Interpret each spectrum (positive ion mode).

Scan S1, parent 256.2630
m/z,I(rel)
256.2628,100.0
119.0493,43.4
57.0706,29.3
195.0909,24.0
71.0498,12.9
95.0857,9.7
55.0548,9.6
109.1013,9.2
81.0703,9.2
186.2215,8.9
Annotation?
Best ion formula, uncertain: C16H34NO+. RT 43.7 min.

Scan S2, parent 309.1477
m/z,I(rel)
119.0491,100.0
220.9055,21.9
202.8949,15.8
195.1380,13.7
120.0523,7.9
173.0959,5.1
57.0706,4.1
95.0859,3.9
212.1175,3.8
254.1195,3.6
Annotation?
Best ion formula, uncertain: C20H21O3+. Confidence 0.65. RT 43.7 min.
Peak assignments: 173.0959 = C12H13O+; 119.0491 = C8H7O+; 57.0706 = C4H9+

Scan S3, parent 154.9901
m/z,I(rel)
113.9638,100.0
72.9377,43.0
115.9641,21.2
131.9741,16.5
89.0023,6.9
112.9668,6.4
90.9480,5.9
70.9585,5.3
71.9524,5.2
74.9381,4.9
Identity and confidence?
Likely inorganic or metal-containing ion. Confidence 0.80. RT 43.7 min.

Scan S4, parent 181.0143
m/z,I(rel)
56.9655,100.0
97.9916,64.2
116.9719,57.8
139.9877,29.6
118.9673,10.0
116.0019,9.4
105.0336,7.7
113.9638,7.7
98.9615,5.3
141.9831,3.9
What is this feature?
Likely inorganic or metal-containing ion. Confidence 0.80. RT 43.7 min.

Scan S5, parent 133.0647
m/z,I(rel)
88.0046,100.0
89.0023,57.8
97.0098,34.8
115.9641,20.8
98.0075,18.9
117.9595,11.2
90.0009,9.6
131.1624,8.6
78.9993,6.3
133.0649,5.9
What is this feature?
Best ion formula, uncertain: C9H9O+. The call may need more than this one scan. Much of the strong signal is not assigned to this ion. RT 43.7 min.

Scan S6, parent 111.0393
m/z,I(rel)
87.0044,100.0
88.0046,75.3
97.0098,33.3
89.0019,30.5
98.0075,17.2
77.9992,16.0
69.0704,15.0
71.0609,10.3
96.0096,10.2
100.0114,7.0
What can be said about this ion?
Formula: undetermined. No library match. RT 43.8 min.

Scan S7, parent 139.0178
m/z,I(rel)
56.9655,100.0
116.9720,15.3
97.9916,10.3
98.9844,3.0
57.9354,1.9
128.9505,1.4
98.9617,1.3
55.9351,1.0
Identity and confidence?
Probably not a sample metabolite as such: calcium adduct ion, CaC4H7N2O+. Confidence 0.92. RT 43.8 min.

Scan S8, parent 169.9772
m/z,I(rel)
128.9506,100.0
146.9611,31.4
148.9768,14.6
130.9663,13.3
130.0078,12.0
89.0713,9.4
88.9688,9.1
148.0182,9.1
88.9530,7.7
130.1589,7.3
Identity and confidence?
Likely inorganic or metal-containing ion. Confidence 0.80. RT 43.8 min.

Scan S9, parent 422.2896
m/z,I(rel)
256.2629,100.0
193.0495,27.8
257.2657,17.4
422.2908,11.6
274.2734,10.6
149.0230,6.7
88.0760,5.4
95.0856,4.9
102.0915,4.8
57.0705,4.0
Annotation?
Fragments with one fitting formula: 149.0230 C8H5O3+, 88.0760 C4H10NO+. Formula: undetermined. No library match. RT 43.8 min.

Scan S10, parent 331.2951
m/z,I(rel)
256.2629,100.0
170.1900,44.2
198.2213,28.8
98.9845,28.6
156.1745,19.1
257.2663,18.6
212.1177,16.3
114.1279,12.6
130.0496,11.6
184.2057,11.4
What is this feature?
Precursor loses C2H5NO2 to 256.2629. Fragments with one fitting formula: 170.1900 C11H24N+, 156.1745 C10H22N+, 130.0496 C5H8NO3+, 114.1279 C7H16N+. Formula: undetermined. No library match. RT 43.8 min.

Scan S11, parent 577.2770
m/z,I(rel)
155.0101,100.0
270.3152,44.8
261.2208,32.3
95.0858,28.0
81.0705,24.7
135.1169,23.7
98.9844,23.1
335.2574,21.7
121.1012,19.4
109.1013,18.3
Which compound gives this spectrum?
Best ion formula, uncertain: C27H46O11P+. Confidence 0.78. RT 43.8 min.
Peak assignments: 335.2574 = C21H35O3+; 261.2208 = C18H29O+; 155.0101 = C3H8O5P+; 135.1169 = C10H15+; 121.1012 = C9H13+; 109.1013 = C8H13+; 98.9844 = H4O4P+; 95.0858 = C7H11+; 81.0705 = C6H9+

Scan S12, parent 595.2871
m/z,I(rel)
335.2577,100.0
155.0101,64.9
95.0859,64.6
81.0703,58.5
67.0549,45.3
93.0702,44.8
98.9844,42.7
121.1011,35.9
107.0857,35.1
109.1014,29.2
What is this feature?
Tentatively the lipid LPI 18:3 (C27H47O12P, [M+H]+). Confidence 0.63. RT 43.8 min.
Peak assignments: 335.2577 = C21H35O3+; 155.0101 = C3H8O5P+; 121.1011 = C9H13+; 109.1014 = C8H13+; 107.0857 = C8H11+; 98.9844 = H4O4P+; 95.0859 = C7H11+; 93.0702 = C7H9+; 81.0703 = C6H9+; 67.0549 = C5H7+

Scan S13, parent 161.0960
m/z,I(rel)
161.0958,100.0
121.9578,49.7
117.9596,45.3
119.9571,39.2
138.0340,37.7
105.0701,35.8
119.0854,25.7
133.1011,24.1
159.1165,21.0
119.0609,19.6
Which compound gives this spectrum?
Best ion formula, uncertain: C11H13O+. The call may need more than this one scan. RT 43.9 min.

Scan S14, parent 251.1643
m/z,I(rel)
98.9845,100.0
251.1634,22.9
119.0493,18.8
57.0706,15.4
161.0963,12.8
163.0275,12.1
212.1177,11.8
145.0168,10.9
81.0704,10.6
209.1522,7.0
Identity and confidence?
C15H23O3+; most likely C15H22O3 as [M+H]+. No structure assigned. Much of the strong signal is not assigned to this ion. RT 43.9 min.

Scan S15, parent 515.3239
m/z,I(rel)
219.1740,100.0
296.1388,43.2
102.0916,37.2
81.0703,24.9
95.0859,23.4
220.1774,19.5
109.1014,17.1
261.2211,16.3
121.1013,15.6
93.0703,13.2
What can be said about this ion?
Fragments with one fitting formula: 121.1013 C9H13+, 109.1014 C8H13+, 102.0916 C5H12NO+, 95.0859 C7H11+, 93.0703 C7H9+, 81.0703 C6H9+. Formula: undetermined. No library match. RT 43.9 min.

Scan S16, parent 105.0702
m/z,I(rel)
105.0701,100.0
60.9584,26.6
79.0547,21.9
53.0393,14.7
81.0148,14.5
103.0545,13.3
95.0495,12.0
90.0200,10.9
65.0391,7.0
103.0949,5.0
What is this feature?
Composition C8H9+; not identified further. RT 43.9 min.

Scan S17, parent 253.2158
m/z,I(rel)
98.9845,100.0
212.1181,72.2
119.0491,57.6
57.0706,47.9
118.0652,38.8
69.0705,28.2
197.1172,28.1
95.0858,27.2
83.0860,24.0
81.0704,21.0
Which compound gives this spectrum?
C16H29O2+; most likely C16H28O2 as [M+H]+. No structure assigned. RT 43.9 min.

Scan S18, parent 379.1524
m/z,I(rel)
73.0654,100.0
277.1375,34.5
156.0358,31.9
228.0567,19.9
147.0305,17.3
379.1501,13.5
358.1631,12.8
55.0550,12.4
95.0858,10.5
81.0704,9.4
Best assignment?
Fragments with one fitting formula: 95.0858 C7H11+, 81.0704 C6H9+, 73.0654 C4H9O+. Formula: undetermined. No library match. RT 43.9 min.

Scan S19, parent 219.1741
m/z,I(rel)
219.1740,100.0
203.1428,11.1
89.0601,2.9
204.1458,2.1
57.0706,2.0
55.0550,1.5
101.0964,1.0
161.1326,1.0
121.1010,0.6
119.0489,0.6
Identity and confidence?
Composition C15H23O+; not identified further. Confidence 1.00. RT 43.9 min.
Peak assignments: 219.1740 = precursor; 203.1428 = C14H19O+; 161.1326 = C12H17+; 121.1010 = C9H13+; 119.0489 = C8H7O+; 101.0964 = C6H13O+; 57.0706 = C4H9+; 55.0550 = C4H7+
Candidates for C15H24O2 [M+H-H2O]+, with the chance of each: 3,5-Di-tert-butyl-4-hydroxybenzyl alcohol, CC(C)(C)c1cc(CO)cc(C(C)(C)C)c1O (0.30); none of these (0.70)

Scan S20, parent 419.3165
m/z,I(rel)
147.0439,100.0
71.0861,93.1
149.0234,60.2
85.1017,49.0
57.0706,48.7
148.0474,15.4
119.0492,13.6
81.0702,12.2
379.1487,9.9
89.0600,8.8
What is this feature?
Best ion formula, uncertain: C26H43O4+. A better scan would help confirm this. Confidence 0.63. RT 43.9 min.
Peak assignments: 149.0234 = C8H5O3+; 147.0439 = C9H7O2+; 119.0492 = C8H7O+; 85.1017 = C6H13+; 81.0702 = C6H9+; 71.0861 = C5H11+; 57.0706 = C4H9+
Candidates for C26H42O4 [M+H]+, with the chance of each: Diisononyl phthalate, CC(C)CCCCCCOC(=O)c1ccccc1C(=O)OCCCCCCC(C)C (0.30); none of these (0.70)

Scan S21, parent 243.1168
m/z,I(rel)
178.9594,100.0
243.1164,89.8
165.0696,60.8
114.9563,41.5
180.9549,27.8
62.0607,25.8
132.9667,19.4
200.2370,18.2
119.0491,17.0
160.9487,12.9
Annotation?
Best ion formula, uncertain: C19H15+. The call may need more than this one scan. Much of the strong signal is not assigned to this ion. RT 43.9 min.

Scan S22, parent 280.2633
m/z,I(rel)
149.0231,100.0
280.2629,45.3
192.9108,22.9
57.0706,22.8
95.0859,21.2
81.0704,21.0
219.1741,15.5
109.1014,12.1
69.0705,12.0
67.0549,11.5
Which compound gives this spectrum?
C18H34NO+; most likely C18H30O as [M+NH4]+. No structure assigned. Much of the strong signal is not assigned to this ion. RT 43.9 min.

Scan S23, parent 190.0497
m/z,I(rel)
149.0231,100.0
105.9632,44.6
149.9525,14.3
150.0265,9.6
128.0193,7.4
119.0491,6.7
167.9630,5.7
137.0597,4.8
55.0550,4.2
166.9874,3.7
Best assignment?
Best ion formula, uncertain: C10H8NO3+. Confidence 0.53. RT 44.0 min.
Peak assignments: 149.0231 = C8H5O3+; 119.0491 = C8H7O+

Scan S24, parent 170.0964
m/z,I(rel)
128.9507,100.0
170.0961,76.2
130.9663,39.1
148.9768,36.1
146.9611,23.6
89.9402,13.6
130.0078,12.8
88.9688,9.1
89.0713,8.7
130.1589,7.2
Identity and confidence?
Best ion formula, uncertain: C12H12N+. The call may need more than this one scan. Much of the strong signal is not assigned to this ion. RT 44.0 min.

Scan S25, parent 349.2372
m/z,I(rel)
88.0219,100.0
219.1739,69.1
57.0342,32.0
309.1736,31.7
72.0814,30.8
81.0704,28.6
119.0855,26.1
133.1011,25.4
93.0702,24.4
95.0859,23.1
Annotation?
Composition C21H33O4+; not identified further. Confidence 0.98. RT 44.0 min.
Peak assignments: 219.1739 = C15H23O+; 133.1011 = C10H13+; 119.0855 = C9H11+; 95.0859 = C7H11+; 93.0702 = C7H9+; 81.0704 = C6H9+; 57.0342 = C3H5O+

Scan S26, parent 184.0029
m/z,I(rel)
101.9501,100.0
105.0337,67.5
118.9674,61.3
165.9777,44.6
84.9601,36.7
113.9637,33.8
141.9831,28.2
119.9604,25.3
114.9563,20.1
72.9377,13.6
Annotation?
Likely inorganic or metal-containing ion. Confidence 0.80. RT 44.0 min.

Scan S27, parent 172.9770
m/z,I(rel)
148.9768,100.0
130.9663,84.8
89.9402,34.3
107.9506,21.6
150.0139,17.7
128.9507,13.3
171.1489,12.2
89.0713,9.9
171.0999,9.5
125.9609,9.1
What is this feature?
Likely inorganic or metal-containing ion. Confidence 0.80. RT 44.0 min.

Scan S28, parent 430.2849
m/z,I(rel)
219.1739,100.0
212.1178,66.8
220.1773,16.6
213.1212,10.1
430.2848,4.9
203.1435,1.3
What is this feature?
Best ion formula, uncertain: C28H36N3O+. Confidence 0.63. RT 44.0 min.
Peak assignments: 430.2848 = precursor; 219.1739 = C15H23O+; 212.1178 = C13H14N3+
Candidates for C28H35N3O [M+H]+, with the chance of each: CC(C)(C)c1cc(CNC(=Nc2ccccc2)Nc2ccccc2)cc(C(C)(C)C)c1O (in silico) (0.13); none of these (0.87)

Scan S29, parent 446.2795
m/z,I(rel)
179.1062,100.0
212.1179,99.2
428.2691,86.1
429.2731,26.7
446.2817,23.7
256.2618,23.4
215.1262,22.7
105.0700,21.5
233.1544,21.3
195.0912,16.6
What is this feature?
Precursor loses H2O to 428.2691. Fragments with one fitting formula: 105.0700 C8H9+. Formula: undetermined. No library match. RT 44.0 min.

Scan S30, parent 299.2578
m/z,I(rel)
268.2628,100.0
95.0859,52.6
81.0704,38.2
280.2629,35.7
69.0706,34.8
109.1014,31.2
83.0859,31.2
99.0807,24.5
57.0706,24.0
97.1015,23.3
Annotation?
Composition C18H35O3+; not identified further. Confidence 1.00. RT 44.0 min.
Peak assignments: 109.1014 = C8H13+; 99.0807 = C6H11O+; 97.1015 = C7H13+; 95.0859 = C7H11+; 83.0859 = C6H11+; 81.0704 = C6H9+; 69.0706 = C5H9+; 57.0706 = C4H9+
Candidates for C18H34O3 [M+H]+, with the chance of each: FA 18:1+1O, CCCCCCCCC1OC1CCCCCCCC(=O)O (0.23); none of these (0.77)

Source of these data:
Sample origin: Nelumbo nucifera
Mass spectrometer: Q Exactive
Study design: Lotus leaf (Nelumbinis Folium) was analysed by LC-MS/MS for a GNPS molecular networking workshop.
Material: leaf
Method: Q Exactive
Project: Workshop molecular network
Tags: Lotus leaf (Nelumbinis Folium), GNPS
MassIVE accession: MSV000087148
